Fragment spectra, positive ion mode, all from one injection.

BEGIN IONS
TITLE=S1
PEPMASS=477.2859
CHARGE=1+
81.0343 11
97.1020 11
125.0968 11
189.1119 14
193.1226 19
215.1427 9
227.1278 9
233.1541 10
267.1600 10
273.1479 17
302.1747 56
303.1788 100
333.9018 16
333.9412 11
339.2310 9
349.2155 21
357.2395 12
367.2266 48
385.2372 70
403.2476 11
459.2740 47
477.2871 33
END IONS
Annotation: Tentative composition C27H41O7+. This scan alone may not settle the call. Observed at 7.0 min.
Structure candidates for C27H40O7 [M+H]+, most likely first: COC1CC(OC2CCC3(C)C(=CCC4C3CCC3(C)C5C6COC5OC43O6)C2)OC(C)C1O: 0.14; something else: 0.86
Peaks: 477.2871 C27H41O7+ precursor; 459.2740 C27H39O6+ (H2O lost); 403.2476 C24H35O5+ (C3H6O2 lost); 385.2372 C24H33O4+ (C3H8O3 lost); 367.2266 C24H31O3+ (C3H10O4 lost); 349.2155 C24H29O2+ (C3H12O5 lost); 339.2310 C23H31O2+ (C4H10O5 lost); 273.1479 C17H21O3+; 267.1600 C15H23O4+; 233.1541 C15H21O2+; 227.1278 C12H19O4+; 215.1427 C15H19O+; 193.1226 C12H17O2+; 189.1119 C9H17O4+; 125.0968 C8H13O+; 97.1020 C7H13+; 81.0343 C5H5O+

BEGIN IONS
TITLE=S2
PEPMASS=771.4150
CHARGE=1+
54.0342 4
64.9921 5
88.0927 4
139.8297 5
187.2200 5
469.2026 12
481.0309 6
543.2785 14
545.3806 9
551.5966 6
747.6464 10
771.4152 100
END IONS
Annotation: Tentative composition C37H64NaO15+. This scan alone may not settle the call. Observed at 6.9 min.

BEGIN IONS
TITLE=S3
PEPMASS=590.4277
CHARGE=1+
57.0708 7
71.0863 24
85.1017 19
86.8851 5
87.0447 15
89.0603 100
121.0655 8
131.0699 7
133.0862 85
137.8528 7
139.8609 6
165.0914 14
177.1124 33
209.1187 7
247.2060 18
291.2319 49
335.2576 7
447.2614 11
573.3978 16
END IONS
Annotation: [M+NH4]+ of C31H56O9; a weak lead is CCCCCCCCCc1ccc(OCCOCCOCCOCCOCCOCCOCCOCCO)cc1 or something close to it. Class: Phenol ethers. Observed at 7.0 min.
Structure candidates for C31H56O9 [M+NH4]+, most likely first: CCCCCCCCCc1ccc(OCCOCCOCCOCCOCCOCCOCCOCCO)cc1: 0.42; CCCCCCC(C)(C)c1ccc(OCCOCCOCCOCCOCCOCCOCCOCCO)cc1: 0.07; CCC(C)CCC(CC)c1ccc(OCCOCCOCCOCCOCCOCCOCCOCCO)cc1: 0.03; something else: 0.48
Peaks: 573.3978 C31H57O9+ (NH3 lost); 447.2614 C22H39O9+ (C9H21N lost); 291.2319 C19H31O2+; 247.2060 C17H27O+; 165.0914 C10H13O2+; 131.0699 C6H11O3+; 121.0655 C8H9O+; 87.0447 C4H7O2+; 85.1017 C6H13+; 71.0863 C5H11+; 57.0708 C4H9+

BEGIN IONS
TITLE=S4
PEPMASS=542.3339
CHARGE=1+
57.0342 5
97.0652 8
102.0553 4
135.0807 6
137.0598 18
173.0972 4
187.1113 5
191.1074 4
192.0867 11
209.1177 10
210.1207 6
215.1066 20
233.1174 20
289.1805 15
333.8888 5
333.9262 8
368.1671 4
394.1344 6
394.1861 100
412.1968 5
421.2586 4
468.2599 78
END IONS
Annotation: By mass alone: 135.0807 C9H11O+, 97.0652 C6H9O+, 57.0342 C3H5O+. Observed at 6.9 min.

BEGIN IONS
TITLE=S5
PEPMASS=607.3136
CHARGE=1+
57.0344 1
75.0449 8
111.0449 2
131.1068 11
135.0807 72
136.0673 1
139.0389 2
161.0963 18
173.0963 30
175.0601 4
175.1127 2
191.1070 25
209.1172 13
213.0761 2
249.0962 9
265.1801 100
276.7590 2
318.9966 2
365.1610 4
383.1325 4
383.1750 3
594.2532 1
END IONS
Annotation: C32H47O11+; most likely C32H46O11 as [M+H]+. No structure assigned. Class: Benzene and substituted derivatives. Observed at 7.0 min.
Peaks: 365.1610 C19H25O7+; 265.1801 C16H25O3+; 249.0962 C10H17O7+; 209.1172 C12H17O3+; 191.1070 C12H15O2+; 173.0963 C12H13O+; 161.0963 C11H13O+; 135.0807 C9H11O+; 131.1068 C7H15O2+; 75.0449 C3H7O2+

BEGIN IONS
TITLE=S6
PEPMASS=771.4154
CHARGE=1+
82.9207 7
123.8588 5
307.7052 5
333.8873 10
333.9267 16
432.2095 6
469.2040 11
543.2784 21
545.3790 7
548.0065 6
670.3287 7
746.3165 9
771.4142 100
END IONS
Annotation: Tentative composition C37H64NaO15+. This scan alone may not settle the call. Observed at 7.0 min.

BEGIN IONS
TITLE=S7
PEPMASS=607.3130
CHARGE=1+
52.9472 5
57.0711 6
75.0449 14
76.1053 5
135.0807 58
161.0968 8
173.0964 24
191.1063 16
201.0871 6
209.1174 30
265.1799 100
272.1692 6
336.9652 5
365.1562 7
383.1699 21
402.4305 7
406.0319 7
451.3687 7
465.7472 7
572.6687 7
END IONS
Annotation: C32H47O11+; most likely C32H46O11 as [M+H]+. No structure assigned. Class: Benzene and substituted derivatives. Observed at 7.0 min.
Peaks: 383.1699 C19H27O8+; 265.1799 C16H25O3+; 209.1174 C12H17O3+; 191.1063 C12H15O2+; 173.0964 C12H13O+; 161.0968 C11H13O+; 135.0807 C9H11O+; 75.0449 C3H7O2+

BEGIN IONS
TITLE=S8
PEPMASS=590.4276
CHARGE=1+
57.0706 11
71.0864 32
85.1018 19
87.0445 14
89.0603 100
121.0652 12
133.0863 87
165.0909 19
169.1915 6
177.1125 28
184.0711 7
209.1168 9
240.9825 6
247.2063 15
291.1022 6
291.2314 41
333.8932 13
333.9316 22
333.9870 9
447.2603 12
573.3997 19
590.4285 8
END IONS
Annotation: [M+NH4]+ of C31H56O9; a weak lead is CCCCCCCCCc1ccc(OCCOCCOCCOCCOCCOCCOCCOCCO)cc1 or something close to it. Class: Phenol ethers. Observed at 6.9 min.
Structure candidates for C31H56O9 [M+NH4]+, most likely first: CCCCCCCCCc1ccc(OCCOCCOCCOCCOCCOCCOCCOCCO)cc1: 0.42; CCCCCCC(C)(C)c1ccc(OCCOCCOCCOCCOCCOCCOCCOCCO)cc1: 0.07; CCC(C)CCC(CC)c1ccc(OCCOCCOCCOCCOCCOCCOCCOCCO)cc1: 0.03; something else: 0.48
Peaks: 590.4285 C31H60NO9+ precursor; 573.3997 C31H57O9+ (NH3 lost); 447.2603 C22H39O9+ (C9H21N lost); 291.2314 C19H31O2+; 247.2063 C17H27O+; 209.1168 C12H17O3+; 165.0909 C10H13O2+; 121.0652 C8H9O+; 87.0445 C4H7O2+; 85.1018 C6H13+; 71.0864 C5H11+; 57.0706 C4H9+

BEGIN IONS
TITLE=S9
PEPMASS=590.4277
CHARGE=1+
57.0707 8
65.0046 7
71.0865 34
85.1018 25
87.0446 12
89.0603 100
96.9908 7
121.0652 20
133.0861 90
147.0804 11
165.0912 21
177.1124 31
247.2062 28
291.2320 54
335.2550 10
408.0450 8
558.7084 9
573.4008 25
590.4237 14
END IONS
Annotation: [M+NH4]+ of C31H56O9; a weak lead is CCCCCCCCCc1ccc(OCCOCCOCCOCCOCCOCCOCCOCCO)cc1 or something close to it. Class: Phenol ethers. Observed at 7.0 min.
Structure candidates for C31H56O9 [M+NH4]+, most likely first: CCCCCCCCCc1ccc(OCCOCCOCCOCCOCCOCCOCCOCCO)cc1: 0.42; CCCCCCC(C)(C)c1ccc(OCCOCCOCCOCCOCCOCCOCCOCCO)cc1: 0.07; CCC(C)CCC(CC)c1ccc(OCCOCCOCCOCCOCCOCCOCCOCCO)cc1: 0.03; something else: 0.48
Peaks: 590.4237 C31H60NO9+ precursor; 573.4008 C31H57O9+ (NH3 lost); 291.2320 C19H31O2+; 247.2062 C17H27O+; 165.0912 C10H13O2+; 147.0804 C10H11O+; 121.0652 C8H9O+; 87.0446 C4H7O2+; 85.1018 C6H13+; 71.0865 C5H11+; 57.0707 C4H9+

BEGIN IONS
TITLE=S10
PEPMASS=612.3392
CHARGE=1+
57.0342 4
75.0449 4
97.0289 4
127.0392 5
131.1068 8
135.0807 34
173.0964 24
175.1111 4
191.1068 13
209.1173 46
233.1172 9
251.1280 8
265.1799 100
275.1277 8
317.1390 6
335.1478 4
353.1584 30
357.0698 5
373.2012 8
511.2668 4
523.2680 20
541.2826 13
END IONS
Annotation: By mass alone: 135.0807 C9H11O+, 127.0392 C6H7O3+. Tentative formulas, best first: C31H50NO11+ (97% of fragment height). Observed at 6.9 min.

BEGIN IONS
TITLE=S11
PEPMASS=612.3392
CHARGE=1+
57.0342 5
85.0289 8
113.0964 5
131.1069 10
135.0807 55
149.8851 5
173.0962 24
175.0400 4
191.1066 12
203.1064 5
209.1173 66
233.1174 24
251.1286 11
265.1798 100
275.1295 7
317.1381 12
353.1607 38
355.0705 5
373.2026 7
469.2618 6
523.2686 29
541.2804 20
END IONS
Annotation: Tentative formulas, best first: C31H50NO11+ (94% of fragment height). If right, neutral C31H46O11, [M+NH4]+. Under C31H50NO11+: peaks explained: 541.2804 C31H41O8+, 523.2686 C31H39O7+, 373.2026 C22H29O5+, 353.1607 C18H25O7+, 317.1381 C18H21O5+, 275.1295 C16H19O4+, 265.1798 C16H25O3+, 251.1286 C14H19O4+, 233.1174 C14H17O3+, 209.1173 C12H17O3+, 203.1064 C13H15O2+, 191.1066 C12H15O2+, 175.0400 C10H7O3+, 173.0962 C12H13O+, 135.0807 C9H11O+, 131.1069 C7H15O2+, 113.0964 C7H13O+, 85.0289 C4H5O2+, 57.0342 C3H5O+. Observed at 6.9 min.

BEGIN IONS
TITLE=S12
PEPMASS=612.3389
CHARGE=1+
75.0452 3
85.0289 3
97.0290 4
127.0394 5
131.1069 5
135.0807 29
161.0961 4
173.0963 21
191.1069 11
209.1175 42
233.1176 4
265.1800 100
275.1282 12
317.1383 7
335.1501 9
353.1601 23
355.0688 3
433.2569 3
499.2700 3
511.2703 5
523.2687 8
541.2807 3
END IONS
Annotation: Tentative formulas, best first: C31H50NO11+ (100% of fragment height). If right, neutral C31H46O11, [M+NH4]+. Under C31H50NO11+: main product ions: 523.2687 C31H39O7+, 511.2703 C30H39O7+, 353.1601 C18H25O7+, 335.1501 C18H23O6+, 317.1383 C18H21O5+, 275.1282 C16H19O4+, 265.1800 C16H25O3+, 233.1176 C14H17O3+, 209.1175 C12H17O3+, 191.1069 C12H15O2+, 173.0963 C12H13O+, 135.0807 C9H11O+, 131.1069 C7H15O2+, 127.0394 C6H7O3+, 97.0290 C5H5O2+. Observed at 6.9 min.

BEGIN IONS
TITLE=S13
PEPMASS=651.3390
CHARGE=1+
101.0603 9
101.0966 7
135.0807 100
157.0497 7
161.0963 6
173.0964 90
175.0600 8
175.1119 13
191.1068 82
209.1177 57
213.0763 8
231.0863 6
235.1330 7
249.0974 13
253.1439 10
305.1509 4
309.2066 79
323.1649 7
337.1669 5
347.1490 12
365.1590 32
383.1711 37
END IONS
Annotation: C34H51O12+; most likely C34H50O12 as [M+H]+. No structure assigned. Class: Benzene and substituted derivatives. Observed at 7.0 min.
Peaks: 383.1711 C19H27O8+; 365.1590 C19H25O7+; 347.1490 C19H23O6+; 337.1669 C18H25O6+; 323.1649 C21H23O3+; 309.2066 C18H29O4+; 253.1439 C14H21O4+; 249.0974 C10H17O7+; 235.1330 C14H19O3+; 231.0863 C10H15O6+; 213.0763 C10H13O5+; 209.1177 C12H17O3+; 191.1068 C12H15O2+; 175.1119 C12H15O+; 175.0600 C7H11O5+; 173.0964 C12H13O+; 161.0963 C11H13O+; 157.0497 C7H9O4+; 135.0807 C9H11O+; 101.0966 C6H13O+; 101.0603 C5H9O2+

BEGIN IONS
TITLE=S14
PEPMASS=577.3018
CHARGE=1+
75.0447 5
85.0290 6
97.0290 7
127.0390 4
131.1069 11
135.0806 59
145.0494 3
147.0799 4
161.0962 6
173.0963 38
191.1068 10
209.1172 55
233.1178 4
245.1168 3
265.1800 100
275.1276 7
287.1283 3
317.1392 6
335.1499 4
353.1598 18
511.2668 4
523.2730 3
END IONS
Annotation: Tentative formulas, best first: C31H45O10+ (97% of fragment height). If right, neutral C31H44O10, [M+H]+. Under C31H45O10+: main product ions: 353.1598 C18H25O7+, 335.1499 C18H23O6+, 317.1392 C18H21O5+, 275.1276 C16H19O4+, 265.1800 C16H25O3+, 233.1178 C14H17O3+, 209.1172 C12H17O3+, 191.1068 C12H15O2+, 173.0963 C12H13O+, 161.0962 C11H13O+, 135.0806 C9H11O+, 131.1069 C7H15O2+, 97.0290 C5H5O2+, 85.0290 C4H5O2+, 75.0447 C3H7O2+. Observed at 6.9 min.

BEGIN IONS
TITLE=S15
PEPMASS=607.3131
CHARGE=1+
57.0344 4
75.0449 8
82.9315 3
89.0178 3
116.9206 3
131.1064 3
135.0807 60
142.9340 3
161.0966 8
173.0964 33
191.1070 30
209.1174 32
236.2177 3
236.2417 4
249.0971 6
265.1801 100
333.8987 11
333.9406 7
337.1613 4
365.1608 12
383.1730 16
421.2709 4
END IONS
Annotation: C32H47O11+; most likely C32H46O11 as [M+H]+. No structure assigned. Class: Benzene and substituted derivatives. Observed at 7.0 min.
Peaks: 365.1608 C19H25O7+; 265.1801 C16H25O3+; 249.0971 C10H17O7+; 209.1174 C12H17O3+; 191.1070 C12H15O2+; 173.0964 C12H13O+; 161.0966 C11H13O+; 135.0807 C9H11O+; 75.0449 C3H7O2+; 57.0344 C3H5O+

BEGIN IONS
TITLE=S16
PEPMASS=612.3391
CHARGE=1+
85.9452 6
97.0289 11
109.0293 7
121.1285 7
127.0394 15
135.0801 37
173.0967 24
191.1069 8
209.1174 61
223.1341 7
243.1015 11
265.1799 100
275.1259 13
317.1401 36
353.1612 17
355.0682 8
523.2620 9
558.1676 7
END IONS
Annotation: Tentative formulas, best first: C31H50NO11+ (81% of fragment height). Under C31H50NO11+: fragments: 355.0682 C15H15O10+, 353.1612 C18H25O7+, 317.1401 C18H21O5+, 265.1799 C16H25O3+, 243.1015 C15H15O3+, 223.1341 C13H19O3+, 209.1174 C12H17O3+, 191.1069 C12H15O2+, 173.0967 C12H13O+, 135.0801 C9H11O+, 127.0394 C6H7O3+, 109.0293 C6H5O2+, 97.0289 C5H5O2+. Observed at 7.0 min.

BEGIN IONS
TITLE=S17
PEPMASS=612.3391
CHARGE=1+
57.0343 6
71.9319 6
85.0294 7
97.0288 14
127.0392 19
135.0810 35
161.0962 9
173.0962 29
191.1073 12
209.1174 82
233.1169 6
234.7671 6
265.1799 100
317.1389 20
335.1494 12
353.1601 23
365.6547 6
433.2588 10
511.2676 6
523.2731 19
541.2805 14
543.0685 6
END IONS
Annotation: Tentative formulas, best first: C31H50NO11+ (86% of fragment height). If right, neutral C31H46O11, [M+NH4]+. Under C31H50NO11+: fragments: 541.2805 C31H41O8+, 511.2676 C30H39O7+, 433.2588 C25H37O6+, 353.1601 C18H25O7+, 335.1494 C18H23O6+, 317.1389 C18H21O5+, 265.1799 C16H25O3+, 233.1169 C14H17O3+, 209.1174 C12H17O3+, 191.1073 C12H15O2+, 173.0962 C12H13O+, 161.0962 C11H13O+, 135.0810 C9H11O+, 127.0392 C6H7O3+, 97.0288 C5H5O2+, 85.0294 C4H5O2+, 57.0343 C3H5O+. Observed at 6.9 min.

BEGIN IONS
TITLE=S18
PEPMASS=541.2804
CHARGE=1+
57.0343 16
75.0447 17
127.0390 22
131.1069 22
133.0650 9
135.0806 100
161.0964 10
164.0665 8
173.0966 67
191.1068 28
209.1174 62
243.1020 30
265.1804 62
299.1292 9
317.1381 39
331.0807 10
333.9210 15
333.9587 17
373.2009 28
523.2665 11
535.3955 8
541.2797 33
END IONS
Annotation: C31H41O8+; most likely C31H40O8 as [M+H]+. No structure assigned. Class: Benzene and substituted derivatives. Observed at 6.9 min.
Peaks: 541.2797 C31H41O8+ precursor; 373.2009 C22H29O5+ (C9H12O3 lost); 331.0807 C17H15O7+; 317.1381 C18H21O5+; 299.1292 C18H19O4+; 265.1804 C16H25O3+; 243.1020 C15H15O3+; 209.1174 C12H17O3+; 191.1068 C12H15O2+; 173.0966 C12H13O+; 161.0964 C11H13O+; 135.0806 C9H11O+; 133.0650 C9H9O+; 131.1069 C7H15O2+; 127.0390 C6H7O3+; 75.0447 C3H7O2+; 57.0343 C3H5O+

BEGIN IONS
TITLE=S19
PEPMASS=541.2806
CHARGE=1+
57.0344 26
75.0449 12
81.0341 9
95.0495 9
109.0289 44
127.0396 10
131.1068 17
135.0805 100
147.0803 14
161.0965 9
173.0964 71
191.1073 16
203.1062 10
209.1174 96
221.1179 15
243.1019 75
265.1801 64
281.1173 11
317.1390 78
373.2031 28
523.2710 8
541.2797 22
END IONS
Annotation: C31H41O8+; most likely C31H40O8 as [M+H]+. No structure assigned. Class: Benzene and substituted derivatives. Observed at 7.0 min.
Peaks: 541.2797 C31H41O8+ precursor; 523.2710 C31H39O7+ (H2O lost); 373.2031 C22H29O5+ (C9H12O3 lost); 317.1390 C18H21O5+; 281.1173 C18H17O3+; 265.1801 C16H25O3+; 243.1019 C15H15O3+; 221.1179 C13H17O3+; 209.1174 C12H17O3+; 203.1062 C13H15O2+; 191.1073 C12H15O2+; 173.0964 C12H13O+; 161.0965 C11H13O+; 147.0803 C10H11O+; 135.0805 C9H11O+; 131.1068 C7H15O2+; 127.0396 C6H7O3+; 109.0289 C6H5O2+; 95.0495 C6H7O+; 81.0341 C5H5O+; 75.0449 C3H7O2+; 57.0344 C3H5O+

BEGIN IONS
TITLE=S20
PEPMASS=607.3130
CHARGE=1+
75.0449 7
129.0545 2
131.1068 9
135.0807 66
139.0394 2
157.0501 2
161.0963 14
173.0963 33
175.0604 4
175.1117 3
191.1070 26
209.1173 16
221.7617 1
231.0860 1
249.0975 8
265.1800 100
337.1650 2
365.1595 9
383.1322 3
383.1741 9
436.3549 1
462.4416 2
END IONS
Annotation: C32H47O11+; most likely C32H46O11 as [M+H]+. No structure assigned. Class: Benzene and substituted derivatives. Observed at 7.1 min.
Peaks: 365.1595 C19H25O7+; 265.1800 C16H25O3+; 249.0975 C10H17O7+; 209.1173 C12H17O3+; 191.1070 C12H15O2+; 173.0963 C12H13O+; 161.0963 C11H13O+; 135.0807 C9H11O+; 131.1068 C7H15O2+; 75.0449 C3H7O2+

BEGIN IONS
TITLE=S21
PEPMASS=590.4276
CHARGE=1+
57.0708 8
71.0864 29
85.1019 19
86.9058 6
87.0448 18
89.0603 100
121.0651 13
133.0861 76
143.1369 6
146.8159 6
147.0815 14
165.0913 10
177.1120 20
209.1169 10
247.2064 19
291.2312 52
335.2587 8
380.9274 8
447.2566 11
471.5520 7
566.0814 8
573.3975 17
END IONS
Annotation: [M+NH4]+ of C31H56O9; a weak lead is CCCCCCCCCc1ccc(OCCOCCOCCOCCOCCOCCOCCOCCO)cc1 or something close to it. Class: Phenol ethers. Observed at 6.9 min.
Structure candidates for C31H56O9 [M+NH4]+, most likely first: CCCCCCCCCc1ccc(OCCOCCOCCOCCOCCOCCOCCOCCO)cc1: 0.42; CCCCCCC(C)(C)c1ccc(OCCOCCOCCOCCOCCOCCOCCOCCO)cc1: 0.07; CCC(C)CCC(CC)c1ccc(OCCOCCOCCOCCOCCOCCOCCOCCO)cc1: 0.03; something else: 0.48
Peaks: 291.2312 C19H31O2+; 247.2064 C17H27O+; 209.1169 C12H17O3+; 165.0913 C10H13O2+; 147.0815 C10H11O+; 121.0651 C8H9O+; 87.0448 C4H7O2+; 85.1019 C6H13+; 71.0864 C5H11+; 57.0708 C4H9+

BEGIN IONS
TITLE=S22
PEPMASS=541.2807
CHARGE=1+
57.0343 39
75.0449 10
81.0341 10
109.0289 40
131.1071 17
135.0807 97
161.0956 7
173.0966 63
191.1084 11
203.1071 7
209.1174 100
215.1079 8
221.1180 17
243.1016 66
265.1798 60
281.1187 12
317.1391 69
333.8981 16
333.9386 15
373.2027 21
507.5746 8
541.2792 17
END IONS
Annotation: C31H41O8+; most likely C31H40O8 as [M+H]+. No structure assigned. Class: Benzene and substituted derivatives. Observed at 6.9 min.
Peaks: 541.2792 C31H41O8+ precursor; 373.2027 C22H29O5+ (C9H12O3 lost); 317.1391 C18H21O5+; 281.1187 C18H17O3+; 265.1798 C16H25O3+; 243.1016 C15H15O3+; 221.1180 C13H17O3+; 215.1079 C14H15O2+; 209.1174 C12H17O3+; 203.1071 C13H15O2+; 173.0966 C12H13O+; 161.0956 C11H13O+; 135.0807 C9H11O+; 131.1071 C7H15O2+; 109.0289 C6H5O2+; 81.0341 C5H5O+; 75.0449 C3H7O2+; 57.0343 C3H5O+

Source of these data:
Organism or sample type: Berberis aquifolium
Mass spectrometer: Orbitrap Fusion
Study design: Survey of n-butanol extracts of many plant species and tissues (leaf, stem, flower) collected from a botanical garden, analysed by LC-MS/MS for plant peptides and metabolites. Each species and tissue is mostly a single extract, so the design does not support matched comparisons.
Setting: botanical garden, adult live plants
Material: leaf
Data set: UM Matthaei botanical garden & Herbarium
Tags: Plant peptides
MassIVE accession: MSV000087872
